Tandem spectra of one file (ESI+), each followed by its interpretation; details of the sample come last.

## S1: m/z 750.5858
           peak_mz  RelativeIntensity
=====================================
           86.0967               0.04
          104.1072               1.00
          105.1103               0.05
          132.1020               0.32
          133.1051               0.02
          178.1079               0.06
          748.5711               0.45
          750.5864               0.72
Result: Ion C44H80NO8+, likely [M+H]+ of C44H79NO8; structure open. Confidence 0.84. Eluted at 1252 s.
Fragment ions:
  104.1072 C5H14NO+
  132.1020 C6H14NO2+
  178.1079 C7H16NO4+
  750.5864 C44H80NO8+ (precursor)

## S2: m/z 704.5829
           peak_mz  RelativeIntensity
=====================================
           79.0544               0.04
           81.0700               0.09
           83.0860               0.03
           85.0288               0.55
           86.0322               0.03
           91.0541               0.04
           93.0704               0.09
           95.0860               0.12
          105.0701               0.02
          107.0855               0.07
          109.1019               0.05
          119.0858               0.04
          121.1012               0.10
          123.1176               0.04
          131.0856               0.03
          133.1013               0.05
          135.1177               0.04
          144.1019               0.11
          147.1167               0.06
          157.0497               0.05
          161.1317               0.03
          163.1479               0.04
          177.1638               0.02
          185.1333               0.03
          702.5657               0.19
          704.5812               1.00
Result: Tentative formulas, best first: C43H78NO6+ (score 0.66, explains 85%). If C43H78NO6+: fragments: 185.1333 C14H17+, 177.1638 C13H21+, 163.1479 C12H19+, 161.1317 C12H17+, 157.0497 C7H9O4+, 147.1167 C11H15+, 135.1177 C10H15+, 133.1013 C10H13+, 131.0856 C10H11+, 123.1176 C9H15+, 121.1012 C9H13+, 119.0858 C9H11+, 109.1019 C8H13+, 107.0855 C8H11+, 105.0701 C8H9+, 95.0860 C7H11+, 93.0704 C7H9+, 91.0541 C7H7+, 85.0288 C4H5O2+, 83.0860 C6H11+, 81.0700 C6H9+, 79.0544 C6H7+. Eluted at 1252 s.

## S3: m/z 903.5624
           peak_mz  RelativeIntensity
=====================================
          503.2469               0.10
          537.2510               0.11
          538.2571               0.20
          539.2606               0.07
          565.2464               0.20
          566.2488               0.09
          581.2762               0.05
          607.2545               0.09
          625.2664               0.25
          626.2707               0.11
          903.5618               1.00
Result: Tentatively C=Cc1c(C)c2cc3nc(c4c5nc(cc6[nH]c(cc1[nH]2)c(C)c6CC)C(C)=C5C(=O)OC4(O)C(=O)OC)C(CCC(=O)OCC=C(C)CCCC(C)CCCC(C)CCCC(C)C)C3C or a related isomer (C55H74N4O7, [M+H]+). Class: Tetrapyrroles and derivatives. Confidence 0.54. Eluted at 1252 s.
Fragment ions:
  503.2469 C34H33NO3+•
  581.2762 C34H37N4O5+
  607.2545 C35H35N4O6+
  625.2664 C35H37N4O7+
  903.5618 C55H75N4O7+ (precursor)
Structure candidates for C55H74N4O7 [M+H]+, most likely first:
  54% C=Cc1c(C)c2cc3nc(c4c5nc(cc6[nH]c(cc1[nH]2)c(C)c6CC)C(C)=C5C(=O)OC4(O)C(=O)OC)C(CCC(=O)OCC=C(C)CCCC(C)CCCC(C)CCCC(C)C)C3C
  3% CCC1=C(C)C2=NC1=CC1=C(C)C3=C(O)C(O)(C(=O)OC)C(=C4NC(=CC5=NC(=C2)C(C(C)=O)=C5C)C(C)C4CCC(=O)OCC=C(C)CCCC(C)CCCC(C)CCCC(C)C)C3=N1
  43% not listed

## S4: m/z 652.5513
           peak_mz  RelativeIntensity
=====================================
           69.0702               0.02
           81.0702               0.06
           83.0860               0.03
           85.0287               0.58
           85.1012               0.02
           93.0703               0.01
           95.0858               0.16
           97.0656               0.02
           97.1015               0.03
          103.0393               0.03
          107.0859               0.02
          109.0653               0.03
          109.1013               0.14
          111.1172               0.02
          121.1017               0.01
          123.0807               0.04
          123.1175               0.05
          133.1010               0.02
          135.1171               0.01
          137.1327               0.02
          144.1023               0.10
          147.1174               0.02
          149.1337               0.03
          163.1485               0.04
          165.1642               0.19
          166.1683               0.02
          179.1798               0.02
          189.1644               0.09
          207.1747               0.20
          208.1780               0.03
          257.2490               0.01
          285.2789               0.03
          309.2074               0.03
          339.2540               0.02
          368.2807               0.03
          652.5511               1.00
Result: Ion C39H74NO6+, likely [M]+ of C39H74NO6; structure open. This scan alone may not settle the call. Confidence 0.71. Eluted at 1253 s.
Fragment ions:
  81.0702 C6H9+
  83.0860 C6H11+
  85.0287 C4H5O2+
  95.0858 C7H11+
  97.1015 C7H13+
  103.0393 C4H7O3+
  109.0653 C7H9O+
  109.1013 C8H13+
  123.0807 C8H11O+
  123.1175 C9H15+
  144.1023 C7H14NO2+
  163.1485 C12H19+
  165.1642 C12H21+
  189.1644 C14H21+
  207.1747 C14H23O+
  285.2789 C18H37O2+
  339.2540 C20H35O4+
  368.2807 C21H38NO4+
  652.5511 C39H74NO6+ (precursor)

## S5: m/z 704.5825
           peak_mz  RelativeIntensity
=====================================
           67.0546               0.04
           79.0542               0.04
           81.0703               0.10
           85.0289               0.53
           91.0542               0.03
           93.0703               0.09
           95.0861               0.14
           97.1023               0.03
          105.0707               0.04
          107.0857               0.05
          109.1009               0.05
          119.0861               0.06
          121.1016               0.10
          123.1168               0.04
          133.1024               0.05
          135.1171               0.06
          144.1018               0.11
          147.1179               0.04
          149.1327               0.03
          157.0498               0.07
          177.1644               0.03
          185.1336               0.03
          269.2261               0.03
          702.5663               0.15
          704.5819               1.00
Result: Tentative formulas, best first: C43H78NO6+ (score 0.85, explains 86%). If C43H78NO6+: fragments: 269.2261 C20H29+, 177.1644 C13H21+, 157.0498 C7H9O4+, 149.1327 C11H17+, 135.1171 C10H15+, 123.1168 C9H15+, 121.1016 C9H13+, 119.0861 C9H11+, 109.1009 C8H13+, 107.0857 C8H11+, 105.0707 C8H9+, 95.0861 C7H11+, 93.0703 C7H9+, 91.0542 C7H7+, 85.0289 C4H5O2+, 81.0703 C6H9+, 79.0542 C6H7+, 67.0546 C5H7+. Eluted at 1253 s.

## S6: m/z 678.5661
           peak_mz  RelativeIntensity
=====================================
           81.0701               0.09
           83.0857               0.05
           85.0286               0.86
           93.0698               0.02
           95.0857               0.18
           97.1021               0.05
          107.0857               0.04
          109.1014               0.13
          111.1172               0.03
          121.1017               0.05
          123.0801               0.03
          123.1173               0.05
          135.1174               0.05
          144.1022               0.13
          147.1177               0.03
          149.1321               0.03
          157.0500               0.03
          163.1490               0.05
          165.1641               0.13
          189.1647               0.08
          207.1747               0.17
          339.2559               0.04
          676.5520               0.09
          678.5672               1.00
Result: Ion C41H76NO6+, likely [M]+ of C41H76NO6; structure open. This scan alone may not settle the call. Confidence 0.74. Eluted at 1254 s.
Fragment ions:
  81.0701 C6H9+
  83.0857 C6H11+
  85.0286 C4H5O2+
  95.0857 C7H11+
  97.1021 C7H13+
  107.0857 C8H11+
  109.1014 C8H13+
  121.1017 C9H13+
  123.1173 C9H15+
  135.1174 C10H15+
  144.1022 C7H14NO2+
  163.1490 C12H19+
  165.1641 C12H21+
  189.1647 C14H21+
  207.1747 C14H23O+
  678.5672 C41H76NO6+ (precursor)

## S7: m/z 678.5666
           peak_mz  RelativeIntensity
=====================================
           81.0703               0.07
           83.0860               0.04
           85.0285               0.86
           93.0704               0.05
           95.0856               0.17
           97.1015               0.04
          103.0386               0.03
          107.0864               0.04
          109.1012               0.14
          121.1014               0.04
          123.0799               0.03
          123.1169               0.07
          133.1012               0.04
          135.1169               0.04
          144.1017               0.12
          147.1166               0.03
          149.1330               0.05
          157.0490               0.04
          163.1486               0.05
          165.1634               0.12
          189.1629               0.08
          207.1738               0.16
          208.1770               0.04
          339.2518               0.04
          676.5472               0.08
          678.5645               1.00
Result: Ion C41H76NO6+, likely [M]+ of C41H76NO6; structure open. This scan alone may not settle the call. Confidence 0.74. Eluted at 1255 s.
Fragment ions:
  81.0703 C6H9+
  83.0860 C6H11+
  85.0285 C4H5O2+
  93.0704 C7H9+
  95.0856 C7H11+
  97.1015 C7H13+
  107.0864 C8H11+
  109.1012 C8H13+
  121.1014 C9H13+
  123.1169 C9H15+
  133.1012 C10H13+
  135.1169 C10H15+
  144.1017 C7H14NO2+
  149.1330 C11H17+
  157.0490 C7H9O4+
  163.1486 C12H19+
  165.1634 C12H21+
  189.1629 C14H21+
  207.1738 C14H23O+
  339.2518 C20H35O4+
  678.5645 C41H76NO6+ (precursor)

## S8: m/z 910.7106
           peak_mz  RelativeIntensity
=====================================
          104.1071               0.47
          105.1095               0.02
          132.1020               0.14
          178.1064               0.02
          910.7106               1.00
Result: Tentative composition C56H96NO8+. Eluted at 1255 s.
Fragment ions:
  104.1071 C5H14NO+
  132.1020 C6H14NO2+
  910.7106 C56H96NO8+ (precursor)

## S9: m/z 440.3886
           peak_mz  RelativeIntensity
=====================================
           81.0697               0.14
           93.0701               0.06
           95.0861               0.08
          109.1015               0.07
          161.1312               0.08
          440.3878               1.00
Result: Composition C30H50NO+; not identified further. This scan alone may not settle the call. Confidence 0.97. Eluted at 1256 s.
Fragment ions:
  81.0697 C6H9+
  93.0701 C7H9+
  95.0861 C7H11+
  109.1015 C8H13+
  440.3878 C30H50NO+ (precursor)

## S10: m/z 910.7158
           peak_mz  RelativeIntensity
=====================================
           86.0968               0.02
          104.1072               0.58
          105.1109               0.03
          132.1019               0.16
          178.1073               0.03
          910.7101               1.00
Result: Tentative composition C56H96NO8+. Eluted at 1256 s.
Fragment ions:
  104.1072 C5H14NO+
  132.1019 C6H14NO2+
  178.1073 C7H16NO4+
  910.7101 C56H96NO8+ (precursor)

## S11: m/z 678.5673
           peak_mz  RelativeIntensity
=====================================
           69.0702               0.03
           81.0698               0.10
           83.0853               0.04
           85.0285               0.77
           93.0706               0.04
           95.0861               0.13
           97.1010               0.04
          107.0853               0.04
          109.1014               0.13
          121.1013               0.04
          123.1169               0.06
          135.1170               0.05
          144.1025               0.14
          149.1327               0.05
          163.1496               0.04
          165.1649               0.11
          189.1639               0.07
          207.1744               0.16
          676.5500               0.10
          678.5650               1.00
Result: Tentative composition C41H76NO6+. This scan alone may not settle the call. Confidence 0.72. Eluted at 1256 s.
Fragment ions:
  81.0698 C6H9+
  83.0853 C6H11+
  85.0285 C4H5O2+
  93.0706 C7H9+
  95.0861 C7H11+
  97.1010 C7H13+
  107.0853 C8H11+
  109.1014 C8H13+
  121.1013 C9H13+
  123.1169 C9H15+
  135.1170 C10H15+
  144.1025 C7H14NO2+
  149.1327 C11H17+
  189.1639 C14H21+
  207.1744 C14H23O+
  678.5650 C41H76NO6+ (precursor)

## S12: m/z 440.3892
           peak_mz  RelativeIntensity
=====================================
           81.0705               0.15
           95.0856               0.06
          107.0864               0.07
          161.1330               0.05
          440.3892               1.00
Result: Composition C30H50NO+; not identified further. This scan alone may not settle the call. Confidence 0.91. Eluted at 1257 s.
Fragment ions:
  81.0705 C6H9+
  95.0856 C7H11+
  107.0864 C8H11+
  161.1330 C12H17+
  440.3892 C30H50NO+ (precursor)

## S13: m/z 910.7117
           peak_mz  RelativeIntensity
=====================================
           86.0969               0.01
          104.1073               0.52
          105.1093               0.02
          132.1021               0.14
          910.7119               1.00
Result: Tentative composition C56H96NO8+. Eluted at 1258 s.
Fragment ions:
  104.1073 C5H14NO+
  132.1021 C6H14NO2+
  910.7119 C56H96NO8+ (precursor)

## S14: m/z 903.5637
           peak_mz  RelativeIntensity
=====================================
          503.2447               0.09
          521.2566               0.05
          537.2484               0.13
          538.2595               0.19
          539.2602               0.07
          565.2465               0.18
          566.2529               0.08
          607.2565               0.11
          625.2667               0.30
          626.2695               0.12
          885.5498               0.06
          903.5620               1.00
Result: Tentatively C=Cc1c(C)c2cc3nc(c4c5nc(cc6[nH]c(cc1[nH]2)c(C)c6CC)C(C)=C5C(=O)OC4(O)C(=O)OC)C(CCC(=O)OCC=C(C)CCCC(C)CCCC(C)CCCC(C)C)C3C or a related isomer (C55H74N4O7, [M+H]+). Confidence 0.60. Eluted at 1258 s.
Fragment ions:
  537.2484 C32H33N4O4+
  538.2595 C34H36NO5+
  566.2529 C35H36NO6+
  625.2667 C35H37N4O7+
  885.5498 C55H73N4O6+ (loss of H2O)
  903.5620 C55H75N4O7+ (precursor)
Structure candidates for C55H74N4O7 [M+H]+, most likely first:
  60% C=Cc1c(C)c2cc3nc(c4c5nc(cc6[nH]c(cc1[nH]2)c(C)c6CC)C(C)=C5C(=O)OC4(O)C(=O)OC)C(CCC(=O)OCC=C(C)CCCC(C)CCCC(C)CCCC(C)C)C3C
  40% not listed

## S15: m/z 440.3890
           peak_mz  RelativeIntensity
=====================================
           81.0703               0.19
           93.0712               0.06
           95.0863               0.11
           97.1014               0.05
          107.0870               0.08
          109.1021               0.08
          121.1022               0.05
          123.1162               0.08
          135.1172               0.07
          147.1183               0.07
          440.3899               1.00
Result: Composition C30H50NO+; not identified further. This scan alone may not settle the call. Confidence 0.92. Eluted at 1259 s.
Fragment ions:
  81.0703 C6H9+
  95.0863 C7H11+
  97.1014 C7H13+
  109.1021 C8H13+
  121.1022 C9H13+
  123.1162 C9H15+
  135.1172 C10H15+
  440.3899 C30H50NO+ (precursor)

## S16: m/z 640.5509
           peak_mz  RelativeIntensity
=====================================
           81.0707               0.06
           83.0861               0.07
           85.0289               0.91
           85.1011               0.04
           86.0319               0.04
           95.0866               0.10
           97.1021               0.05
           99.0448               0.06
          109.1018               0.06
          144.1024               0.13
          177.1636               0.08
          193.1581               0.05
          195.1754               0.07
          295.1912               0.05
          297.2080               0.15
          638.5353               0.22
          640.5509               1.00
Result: Tentative formulas, best first: C38H74NO6+ (score 0.89, explains 66%). If C38H74NO6+: assigned ions: 295.1912 C17H27O4+, 195.1754 C13H23O+, 193.1581 C13H21O+, 177.1636 C13H21+, 109.1018 C8H13+, 99.0448 C5H7O2+, 97.1021 C7H13+, 85.1011 C6H13+, 85.0289 C4H5O2+, 83.0861 C6H11+, 81.0707 C6H9+. Eluted at 1259 s.

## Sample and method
Source: Orbicella faveolata
Instrument: impact II
Study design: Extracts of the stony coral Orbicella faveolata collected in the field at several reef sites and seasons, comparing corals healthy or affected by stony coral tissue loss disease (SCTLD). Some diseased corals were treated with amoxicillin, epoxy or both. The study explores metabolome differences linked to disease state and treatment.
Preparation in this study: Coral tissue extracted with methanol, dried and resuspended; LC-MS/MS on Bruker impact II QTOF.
Material: coral tissue extract
Time: Winter
Health: healthy (SCTLD absent)
Setting: Sand
Dataset: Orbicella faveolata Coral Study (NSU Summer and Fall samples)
